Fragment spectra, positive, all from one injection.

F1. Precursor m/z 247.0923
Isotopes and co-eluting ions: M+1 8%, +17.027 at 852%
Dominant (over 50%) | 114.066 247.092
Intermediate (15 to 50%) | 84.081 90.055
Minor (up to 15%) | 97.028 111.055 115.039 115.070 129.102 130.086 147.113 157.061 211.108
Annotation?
Ion formula probably C9H15N2O6+. This ion alone may not settle the call. Retention 112 s. Collision energy 25.

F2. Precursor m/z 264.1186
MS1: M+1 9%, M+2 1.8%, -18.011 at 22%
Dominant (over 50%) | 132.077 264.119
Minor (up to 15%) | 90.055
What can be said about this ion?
[M+H]+ of C9H17N3O6; best candidate, uncertain: Creatine riboside, CN(CC(=O)O)C(N)=NC1OC(CO)C(O)C1O. Estimated probability 0.70. Retention 111 s. Collision energy 25.
Candidates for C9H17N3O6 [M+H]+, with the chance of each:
- Creatine riboside, CN(CC(=O)O)C(N)=NC1OC(CO)C(O)C1O 70%
- other 30%
Fragment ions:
- 90.055: C3H8NO2+
- 132.077: C4H10N3O2+
- 264.119: C9H18N3O6+ (precursor)

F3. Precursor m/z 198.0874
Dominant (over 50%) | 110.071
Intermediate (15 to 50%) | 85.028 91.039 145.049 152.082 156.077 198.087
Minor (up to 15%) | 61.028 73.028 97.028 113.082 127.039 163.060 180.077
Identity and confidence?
Losses from the precursor: C2H2O to 156.077, CH2O2 to 152.082. Small ions: 156.077 C6H10N3O2+, 152.082 C7H10N3O+, 127.039 C6H7O3+, 110.071 C5H8N3+, 97.028 C5H5O2+, 91.039 C3H7O3+, 85.028 C4H5O2+, 73.028 C3H5O2+, 61.028 C2H5O2+. Commonly read as 110.071 (histidine immonium), though other structures fit. The spectrum may be mixed. Retention 115 s. Collision energy 25.

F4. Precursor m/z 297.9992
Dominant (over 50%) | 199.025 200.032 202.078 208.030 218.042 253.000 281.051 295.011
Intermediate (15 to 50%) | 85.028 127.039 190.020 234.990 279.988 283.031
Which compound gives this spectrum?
Ion formula C6H13KNO8S+; adduct and structure open. This ion alone may not settle the call. The spectrum may be mixed. Retention 106 s. Collision energy 25.

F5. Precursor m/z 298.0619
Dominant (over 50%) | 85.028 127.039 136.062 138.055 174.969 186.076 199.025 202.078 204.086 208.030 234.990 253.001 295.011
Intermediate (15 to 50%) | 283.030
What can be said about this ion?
Small ions: 136.062 C5H6N5+, 85.028 C4H5O2+. Commonly read as 136.062 (protonated adenine), though other structures fit. Retention 114 s. Collision energy 25.

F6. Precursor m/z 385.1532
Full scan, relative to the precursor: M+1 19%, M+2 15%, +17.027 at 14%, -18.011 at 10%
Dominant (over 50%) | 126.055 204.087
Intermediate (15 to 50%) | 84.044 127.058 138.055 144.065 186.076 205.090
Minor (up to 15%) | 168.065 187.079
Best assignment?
[M+H]+ of C14H25NO11: Gal.beta.1-4GlcNAc, CC(=O)NC1C(O)OC(CO)C(OC2OC(CO)C(O)C(O)C2O)C1O, or an isomer much like it. Likely class: Organooxygen compounds. What was isolated is the M+1 isotope of that ion. Estimated probability 0.93. Retention 114 s. Collision energy 25.

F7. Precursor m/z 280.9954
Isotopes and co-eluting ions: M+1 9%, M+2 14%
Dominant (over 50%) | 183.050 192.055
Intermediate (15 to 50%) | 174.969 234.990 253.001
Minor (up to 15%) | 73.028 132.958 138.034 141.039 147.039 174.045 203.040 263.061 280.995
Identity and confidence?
Losses from the precursor: CO to 253.001, CH2O2 to 234.990. Small ions: 73.028 C3H5O2+. Retention 106 s. Collision energy 25.

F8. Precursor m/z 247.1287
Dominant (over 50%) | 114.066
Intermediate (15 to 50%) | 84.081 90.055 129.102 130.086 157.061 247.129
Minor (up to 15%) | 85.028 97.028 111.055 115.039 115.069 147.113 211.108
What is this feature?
Ion formula probably C10H19N2O5+. Estimated probability 0.68. The spectrum may be mixed. Retention 113 s. Collision energy 25.
Candidates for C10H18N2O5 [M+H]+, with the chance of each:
- 6-amino-2-(3-carboxypropanoylamino)hexanoic acid, NCCCCC(NC(=O)CCC(=O)O)C(=O)O 40%
- other 60%
Fragment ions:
- 84.081: C5H10N+
- 85.028: C4H5O2+
- 90.055: C3H8NO2+
- 97.028: C5H5O2+
- 111.055: C5H7N2O+
- 115.039: C5H7O3+
- 129.102: C6H13N2O+
- 130.086: C6H12NO2+
- 147.113: C6H15N2O2+
- 157.061: C6H9N2O3+ (C4H10O2 lost)
- 211.108: C10H15N2O3+ (2 H2O lost)
- 247.129: C10H19N2O5+ (precursor)

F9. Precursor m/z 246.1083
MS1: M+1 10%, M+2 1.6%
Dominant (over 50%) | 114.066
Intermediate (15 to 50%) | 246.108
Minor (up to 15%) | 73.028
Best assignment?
Likely formula C9H15N3O5 ([M+H]+, ion C9H16N3O5+). A better scan would help confirm this. Estimated probability 0.82. Retention 108 s. Collision energy 25.
Fragment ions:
- 73.028: C3H5O2+
- 114.066: C4H8N3O+
- 246.108: C9H16N3O5+ (precursor)

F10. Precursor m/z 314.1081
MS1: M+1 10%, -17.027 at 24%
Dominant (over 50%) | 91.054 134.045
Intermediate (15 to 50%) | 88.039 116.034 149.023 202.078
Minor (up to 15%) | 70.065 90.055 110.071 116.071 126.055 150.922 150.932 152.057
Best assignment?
Losses from the precursor: C6H10O5 to 152.057, C6H12O6 to 134.045. Small ions: 116.071 C5H10NO2+, 116.034 C4H6NO3+, 110.071 C5H8N3+, 91.054 C7H7+, 90.055 C3H8NO2+, 88.039 C3H6NO2+, 70.065 C4H8N+. Commonly read as 91.054 (benzyl or tropylium), though other structures fit. Retention 114 s. Collision energy 25.

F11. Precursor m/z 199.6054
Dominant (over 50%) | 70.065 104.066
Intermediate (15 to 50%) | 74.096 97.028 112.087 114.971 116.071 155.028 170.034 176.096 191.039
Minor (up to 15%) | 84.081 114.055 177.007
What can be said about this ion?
Reads as multiply charged ion. This ion alone may not settle the call. Estimated probability 0.90. The spectrum may be mixed. Retention 108 s. Collision energy 25.

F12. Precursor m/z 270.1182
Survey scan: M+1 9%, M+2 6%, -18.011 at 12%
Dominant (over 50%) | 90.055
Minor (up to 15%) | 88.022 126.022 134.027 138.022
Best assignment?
Losses from the precursor: C6H12O6 to 90.055. Small ions: 90.055 C3H8NO2+. Formula candidates: C9H20NO8+ (46% of fragment height). Retention 110 s. Collision energy 25.

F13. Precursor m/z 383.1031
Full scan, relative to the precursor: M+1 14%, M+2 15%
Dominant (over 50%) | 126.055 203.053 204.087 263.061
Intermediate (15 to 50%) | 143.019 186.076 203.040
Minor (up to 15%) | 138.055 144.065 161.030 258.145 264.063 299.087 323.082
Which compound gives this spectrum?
Losses from the precursor: C6H12O6 to 203.040. Small ions: 144.065 C6H10NO3+, 138.055 C7H8NO2+, 126.055 C6H8NO2+. Retention 108 s. Collision energy 25.

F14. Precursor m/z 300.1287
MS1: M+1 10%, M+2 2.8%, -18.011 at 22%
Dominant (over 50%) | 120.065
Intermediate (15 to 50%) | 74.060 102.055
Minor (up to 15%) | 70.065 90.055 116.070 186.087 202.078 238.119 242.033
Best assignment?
Losses from the precursor: C6H12O6 to 120.065. Small ions: 120.065 C4H10NO3+, 116.070 C5H10NO2+, 102.055 C4H8NO2+, 90.055 C3H8NO2+, 74.060 C3H8NO+, 70.065 C4H8N+. Formula candidates: C10H22NO9+ (59% of fragment height). Retention 113 s. Collision energy 25.

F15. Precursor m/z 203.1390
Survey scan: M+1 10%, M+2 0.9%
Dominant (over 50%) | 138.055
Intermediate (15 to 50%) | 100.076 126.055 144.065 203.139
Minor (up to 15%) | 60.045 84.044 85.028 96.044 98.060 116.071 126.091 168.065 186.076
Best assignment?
Ion formula probably C9H19N2O3+. Estimated probability 0.59. Retention 116 s. Collision energy 25.
Candidates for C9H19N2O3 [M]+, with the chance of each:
- C[N+](C)(C)CC(=O)NCCCC(=O)O (in silico) 14%
- other 86%
Fragment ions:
- 60.045: C2H6NO+
- 84.044: C4H6NO+
- 85.028: C4H5O2+
- 96.044: C5H6NO+
- 98.060: C5H8NO+
- 100.076: C5H10NO+
- 116.071: C5H10NO2+ (C4H9NO lost)
- 126.055: C6H8NO2+ (C3H11NO lost)
- 126.091: C7H12NO+ (C2H7NO2 lost)
- 144.065: C6H10NO3+ (C3H9N lost)
- 203.139: C9H19N2O3+ (precursor)

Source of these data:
Organism: Homo sapiens
Instrument: Thermo Fisher Scientific Orbitrap Fusion
Study design: The study asks whether maternal vitamin D status relates to neuroactive metabolites in breast milk and in the stool of breastfed infants. Three mother-infant dyads with sufficient and three with deficient maternal serum vitamin D were compared by untargeted LC-MS/MS of milk and stool.
Material: infant stool
Clinical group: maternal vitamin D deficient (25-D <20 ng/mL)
Extract: methanol
Sample: sample source: Infant Stool MS Ionization; vitamin d status: Low
Data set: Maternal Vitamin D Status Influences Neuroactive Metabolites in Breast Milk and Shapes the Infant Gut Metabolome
